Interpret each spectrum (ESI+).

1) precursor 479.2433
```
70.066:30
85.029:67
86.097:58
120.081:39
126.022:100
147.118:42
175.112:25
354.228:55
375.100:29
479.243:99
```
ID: Small ions: 147.118 C11H15+, 120.081 C8H10N+, 86.097 C5H12N+, 85.029 C4H5O2+, 70.066 C4H8N+. Often a marker: 120.081 (phenylalanine immonium), 86.097 (leucine or isoleucine immonium), 70.066 (proline immonium); isomers are possible. No confident formula. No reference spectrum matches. Retention 2.6 min.

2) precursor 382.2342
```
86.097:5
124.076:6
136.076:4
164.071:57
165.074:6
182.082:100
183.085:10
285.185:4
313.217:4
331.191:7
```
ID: Formula candidates: C19H32N3O5+, score 0.50. Top candidate: [M+H]+ of C19H31N3O5. If C19H32N3O5+: fragment formulas: 182.082 C9H12NO3+, 164.071 C9H10NO2+, 124.076 C7H10NO+, 86.097 C5H12N+. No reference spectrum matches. Retention 2.6 min.

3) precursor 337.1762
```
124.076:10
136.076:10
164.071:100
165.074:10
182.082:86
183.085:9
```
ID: C17H25N2O5+; most likely C17H24N2O5 as [M+H]+. No structure assigned. This scan alone may not settle the call. Confidence 0.80. Retention 2.6 min.
Peak formulas, by exact mass: 182.082 C9H12NO3+ | 164.071 C9H10NO2+ | 136.076 C8H10NO+ | 124.076 C7H10NO+

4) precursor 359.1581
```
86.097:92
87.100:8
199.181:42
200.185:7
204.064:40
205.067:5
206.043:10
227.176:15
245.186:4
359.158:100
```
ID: C17H24N2NaO5+; most likely C17H24N2O5 as [M+Na]+. No structure assigned. Confidence 0.79. Retention 2.6 min.
Peak formulas, by exact mass: 359.158 precursor | 206.043 C8H9NNaO4+ | 204.064 C9H11NNaO3+ | 86.097 C5H12N+

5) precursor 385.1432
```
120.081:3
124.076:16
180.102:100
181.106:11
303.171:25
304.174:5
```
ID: Formula candidates: C17H25N2O6S+, score 0.68. Top candidate: [M+H]+ of C17H24N2O6S. If C17H25N2O6S+: assigned ions: 303.171 C17H23N2O3+, 180.102 C10H14NO2+, 124.076 C7H10NO+. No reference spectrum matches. Retention 2.6 min.

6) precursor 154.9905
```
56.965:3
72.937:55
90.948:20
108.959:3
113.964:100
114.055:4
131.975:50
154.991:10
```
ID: Likely inorganic or metal-containing ion. Confidence 0.80. Retention 2.6 min.

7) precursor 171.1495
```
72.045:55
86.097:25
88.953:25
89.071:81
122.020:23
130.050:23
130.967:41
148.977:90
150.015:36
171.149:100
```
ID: Ion formula C9H19N2O+; adduct and structure open. Some main peaks are unassigned, so the spectrum may be mixed. Retention 2.6 min.

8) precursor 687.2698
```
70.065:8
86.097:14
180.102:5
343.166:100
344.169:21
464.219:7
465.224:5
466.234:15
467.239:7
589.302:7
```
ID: Small ions: 86.097 C5H12N+, 70.065 C4H8N+. Formula candidates: C33H43N4O10S+, score 0.09. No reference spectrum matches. Retention 2.7 min.

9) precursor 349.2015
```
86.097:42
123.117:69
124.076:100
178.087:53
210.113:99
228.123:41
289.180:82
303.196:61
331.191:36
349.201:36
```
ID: Neutral losses: H2O to 331.191, CH2O2 to 303.196, C2H4O2 to 289.180. Small ions: 124.076 C7H10NO+, 123.117 C9H15+, 86.097 C5H12N+. Often a marker: 86.097 (leucine or isoleucine immonium); isomers are possible. No confident formula. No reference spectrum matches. Retention 2.7 min.

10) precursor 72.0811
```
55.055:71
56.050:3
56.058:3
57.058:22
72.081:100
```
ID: Ion formula probably C4H10N+. May be an in-source fragment. Confidence 0.87. Retention 2.7 min.
Peak formulas, by exact mass: 72.081 precursor | 55.055 C4H7+ loss of NH3

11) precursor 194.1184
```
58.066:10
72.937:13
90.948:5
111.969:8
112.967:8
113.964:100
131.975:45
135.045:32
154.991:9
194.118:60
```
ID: Ion formula probably C11H16NO2+. This scan alone may not settle the call. Some main peaks are unassigned, so the spectrum may be mixed. Retention 2.7 min.

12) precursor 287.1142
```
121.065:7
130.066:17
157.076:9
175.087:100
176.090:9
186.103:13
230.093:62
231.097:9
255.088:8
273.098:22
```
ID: Ion formula probably C14H15N4O3+. Confidence 0.88. Retention 2.7 min.
Peak formulas, by exact mass: 273.098 C13H13N4O3+ loss of CH2 | 255.088 C13H11N4O2+ loss of CH4O | 230.093 C12H12N3O2+ loss of C2H3NO | 186.103 C11H12N3+ | 175.087 C10H11N2O+ | 157.076 C10H9N2+ | 130.066 C9H8N+ | 121.065 C8H9O+

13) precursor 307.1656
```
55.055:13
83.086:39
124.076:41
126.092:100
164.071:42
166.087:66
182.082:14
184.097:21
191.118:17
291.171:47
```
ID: Ion formula probably C16H23N2O4+. This spectrum alone may not be enough to confirm it. Confidence 0.61. Retention 2.7 min.
Peak formulas, by exact mass: 191.118 C11H15N2O+ | 184.097 C9H14NO3+ | 182.082 C9H12NO3+ | 166.087 C9H12NO2+ | 164.071 C9H10NO2+ | 126.092 C7H12NO+ | 124.076 C7H10NO+ | 83.086 C6H11+ | 55.055 C4H7+

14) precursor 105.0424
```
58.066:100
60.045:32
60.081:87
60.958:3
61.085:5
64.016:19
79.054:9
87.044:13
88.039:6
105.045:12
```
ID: Ion formula C4H6N2Na+; adduct and structure open. Another ion of the same compound would help confirm this. Retention 2.7 min.

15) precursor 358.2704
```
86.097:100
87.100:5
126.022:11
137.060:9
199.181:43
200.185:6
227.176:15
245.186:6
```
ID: C18H36N3O4+; most likely C18H35N3O4 as [M+H]+. No structure assigned. Confidence 0.97. Retention 2.7 min.
Peak formulas, by exact mass: 245.186 C12H25N2O3+ | 227.176 C12H23N2O2+ | 199.181 C11H23N2O+ | 137.060 C8H9O2+ | 86.097 C5H12N+
Possible structures for C18H35N3O4 [M+H]+ (probability): 0.15 Leu-leu-leu, CC(C)CC(N)C(=O)NC(CC(C)C)C(=O)NC(CC(C)C)C(=O)O | 0.04 Ile-Ile-Ile, CCC(C)C(N)C(=O)NC(C(=O)NC(C(=O)O)C(C)CC)C(C)CC | 0.81 other

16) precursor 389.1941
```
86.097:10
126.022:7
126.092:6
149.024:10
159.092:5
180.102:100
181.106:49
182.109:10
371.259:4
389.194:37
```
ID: Ion formula C20H30NaO6+; adduct and structure open. Another ion of the same compound would help confirm this. Some main peaks are unassigned, so the spectrum may be mixed. Retention 2.7 min.

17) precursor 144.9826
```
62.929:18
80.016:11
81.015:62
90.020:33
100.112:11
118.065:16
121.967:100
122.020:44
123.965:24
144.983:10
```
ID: Likely inorganic or metal-containing ion. This scan alone may not settle the call. Confidence 0.78. Retention 2.7 min.

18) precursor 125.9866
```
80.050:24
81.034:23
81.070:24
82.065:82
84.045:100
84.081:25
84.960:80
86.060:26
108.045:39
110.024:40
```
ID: No confident formula. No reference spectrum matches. Retention 2.7 min.

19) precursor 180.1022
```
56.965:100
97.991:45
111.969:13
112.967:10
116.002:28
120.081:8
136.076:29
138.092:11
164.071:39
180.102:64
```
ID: Ion formula probably C10H14NO2+. Some main peaks are unassigned, so the spectrum may be mixed. Retention 2.7 min.

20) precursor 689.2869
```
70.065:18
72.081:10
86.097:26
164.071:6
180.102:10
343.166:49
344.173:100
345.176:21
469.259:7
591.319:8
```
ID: Small ions: 86.097 C5H12N+, 72.081 C4H10N+, 70.065 C4H8N+. Often a marker: 70.065 (proline immonium); isomers are possible. No confident formula. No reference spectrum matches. Retention 2.8 min.

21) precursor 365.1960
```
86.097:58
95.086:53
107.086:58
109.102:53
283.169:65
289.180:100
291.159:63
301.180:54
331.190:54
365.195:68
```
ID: Neutral losses: CH2O2 + H2O to 301.180. Small ions: 109.102 C8H13+, 107.086 C8H11+, 95.086 C7H11+, 86.097 C5H12N+. Often a marker: 86.097 (leucine or isoleucine immonium); isomers are possible. No confident formula. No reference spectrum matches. Retention 2.8 min.

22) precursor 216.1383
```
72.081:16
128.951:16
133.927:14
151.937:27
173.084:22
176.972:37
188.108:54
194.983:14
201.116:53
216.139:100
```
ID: C14H18NO+; most likely C14H17NO as [M+H]+. No structure assigned. Confidence 0.87. Retention 2.8 min.
Peak formulas, by exact mass: 216.139 precursor | 201.116 C13H15NO+• | 188.108 C12H14NO+ loss of C2H4 | 173.084 C11H11NO+• | 72.081 C4H10N+

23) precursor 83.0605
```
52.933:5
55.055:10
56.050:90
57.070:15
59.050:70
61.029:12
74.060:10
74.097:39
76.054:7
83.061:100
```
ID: Tentatively Fomepizole, Cc1cn[nH]c1 (C4H6N2, [M+H]+). Retention 2.8 min.

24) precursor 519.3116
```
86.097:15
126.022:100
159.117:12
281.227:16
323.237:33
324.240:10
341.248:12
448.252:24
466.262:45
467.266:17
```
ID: C25H47N2O7S+; most likely C25H43NO7S as [M+NH4]+. No structure assigned. Likely class: Steroids and steroid derivatives. Confidence 0.75. Retention 2.8 min.
Peak formulas, by exact mass: 466.262 C25H40NO5S+ loss of 2 H2O + NH3 | 448.252 C25H38NO4S+ loss of H9NO3 | 341.248 C23H33O2+ | 281.227 C21H29+ | 159.117 C12H15+ | 126.022 C2H8NO3S+ | 86.097 C5H12N+
Possible structures for C25H43NO7S [M+NH4]+ (probability): 0.10 CC(CC(=O)NCCS(=O)(=O)O)C1CCC2C3C(O)C(O)C4CC(O)CCC4(C)C3CCC12C (in silico) | 0.08 CC(CC(=O)NCCS(=O)(=O)O)C1CCC2C3C(O)CC4CC(O)CCC4(C)C3CC(O)C12C | 0.82 other

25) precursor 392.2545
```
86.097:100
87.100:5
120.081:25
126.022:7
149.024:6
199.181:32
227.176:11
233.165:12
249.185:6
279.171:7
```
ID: [M+H]+ of C21H33N3O4; a weak lead is Leu-Leu-Phe, CC(C)CC(N)C(=O)NC(CC(C)C)C(=O)NC(Cc1ccccc1)C(=O)O or something close to it. Confidence 0.52. Retention 2.8 min.
Peak formulas, by exact mass: 279.171 C15H23N2O3+ | 249.185 C16H25O2+ | 233.165 C14H21N2O+ | 227.176 C12H23N2O2+ | 199.181 C11H23N2O+ | 149.024 C8H5O3+ | 120.081 C8H10N+ | 86.097 C5H12N+
Possible structures for C21H33N3O4 [M+H]+ (probability): 0.21 Leu-Leu-Phe, CC(C)CC(N)C(=O)NC(CC(C)C)C(=O)NC(Cc1ccccc1)C(=O)O | 0.05 Ile-Leu-Phe, CCC(C)C(N)C(=O)NC(CC(C)C)C(=O)NC(Cc1ccccc1)C(=O)O | 0.05 Leu-Ile-Phe, CCC(C)C(NC(=O)C(N)CC(C)C)C(=O)NC(Cc1ccccc1)C(=O)O | 0.04 Ile-Ile-Phe, CCC(C)C(N)C(=O)NC(C(=O)NC(Cc1ccccc1)C(=O)O)C(C)CC | 0.65 other

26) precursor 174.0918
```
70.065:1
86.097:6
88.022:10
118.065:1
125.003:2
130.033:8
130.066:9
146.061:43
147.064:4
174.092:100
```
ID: Ion formula probably C11H12NO+. This spectrum alone may not be enough to confirm it. Confidence 0.83. Retention 2.8 min.
Peak formulas, by exact mass: 174.092 precursor | 146.061 C9H8NO+ loss of C2H4 | 130.066 C9H8N+ loss of C2H4O

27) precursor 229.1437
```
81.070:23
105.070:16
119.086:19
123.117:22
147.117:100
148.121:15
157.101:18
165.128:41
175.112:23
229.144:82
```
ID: Neutral losses: 3 H2O to 175.112, CH2O2 + H2O to 165.128. Small ions: 165.128 C11H17O+, 123.117 C9H15+, 81.070 C6H9+. No confident formula. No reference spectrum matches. Retention 2.8 min.

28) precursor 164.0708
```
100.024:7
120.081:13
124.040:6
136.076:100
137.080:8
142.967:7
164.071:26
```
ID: Tentatively Tyrosine, NC(Cc1ccc(O)cc1)C(=O)O (C9H11NO3, [M+H-H2O]+). Confidence 0.66. Retention 2.8 min.
Peak formulas, by exact mass: 164.071 precursor | 136.076 C8H10NO+ loss of CO | 124.040 C6H6NO2+ loss of C3H4 | 120.081 C8H10N+ loss of CO2
Possible structures for C9H11NO3 [M+H-H2O]+ (probability): 0.66 Tyrosine, NC(Cc1ccc(O)cc1)C(=O)O | 0.34 other

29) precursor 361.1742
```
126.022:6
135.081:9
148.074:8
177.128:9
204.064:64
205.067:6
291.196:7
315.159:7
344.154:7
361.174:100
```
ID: Small ions: 135.081 C9H11O+. No confident formula. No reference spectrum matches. Retention 2.8 min.

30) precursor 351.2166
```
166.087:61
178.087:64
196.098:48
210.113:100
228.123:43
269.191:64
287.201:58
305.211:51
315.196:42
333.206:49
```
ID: Neutral losses: H2O to 333.206, 2 H2O to 315.196, CH2O2 to 305.211, CH2O2 + H2O to 287.201. No confident formula. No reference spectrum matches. Retention 2.8 min.

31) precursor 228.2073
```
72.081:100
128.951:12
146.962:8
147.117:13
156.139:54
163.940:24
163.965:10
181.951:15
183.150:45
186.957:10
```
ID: Ion formula probably C12H26N3O+. Confidence 0.58. Retention 2.9 min.
Peak formulas, by exact mass: 183.150 C10H19N2O+ loss of C2H7N | 156.139 C9H18NO+ loss of C3H8N2 | 72.081 C4H10N+

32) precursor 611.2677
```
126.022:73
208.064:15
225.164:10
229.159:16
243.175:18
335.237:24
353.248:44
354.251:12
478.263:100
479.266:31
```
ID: C26H47N2O10S2+; most likely C26H43NO10S2 as [M+NH4]+. No structure assigned. Likely class: Steroids and steroid derivatives. Confidence 0.96. Retention 2.9 min.
Peak formulas, by exact mass: 243.175 C17H23O+ | 229.159 C16H21O+ | 225.164 C17H21+ | 208.064 C7H14NO4S+ | 126.022 C2H8NO3S+
Possible structures for C26H43NO10S2 [M+NH4]+ (probability): 0.10 Taurocholenate sulfate, CC(C=CC(=O)NCCS(=O)(=O)O)C1CCC2C3C(O)CC4CC(OS(=O)(=O)O)CCC4(C)C3CC(O)C12C | 0.07 CC(CCC(=O)NCCS(=O)(=O)O)C1CCC2C3C(OS(=O)(=O)O)CC4CC(=O)CCC4(C)C3CC(O)C12C (in silico) | 0.04 CC(CCC(=O)NCCS(=O)(=O)O)C1CCC2C3C(O)CC4CC(=O)CCC4(C)C3CC(OS(=O)(=O)O)C12C (in silico) | 0.79 other

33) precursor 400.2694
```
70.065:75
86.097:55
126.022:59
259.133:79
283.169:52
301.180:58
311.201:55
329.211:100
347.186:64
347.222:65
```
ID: Ion formula probably C21H38NO6+. Confidence 0.89. Retention 2.9 min.
Peak formulas, by exact mass: 347.222 C21H31O4+ loss of 2 H2O + NH3 | 329.211 C21H29O3+ loss of H9NO3 | 311.201 C21H27O2+ loss of H11NO4 | 301.180 C19H25O3+ loss of C2H13NO3 | 283.169 C19H23O2+

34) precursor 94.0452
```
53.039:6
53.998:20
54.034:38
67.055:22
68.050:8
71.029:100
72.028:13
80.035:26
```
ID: No confident formula. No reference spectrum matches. Retention 2.9 min.

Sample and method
Sample origin: Mus musculus
Acquired on: Q-Exactive
Preparation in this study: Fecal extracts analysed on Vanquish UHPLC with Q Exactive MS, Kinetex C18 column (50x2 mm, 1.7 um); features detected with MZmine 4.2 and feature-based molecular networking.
Material: feces
Genotype: Apoe knockout
Study: ApoEKO IHC mousegut
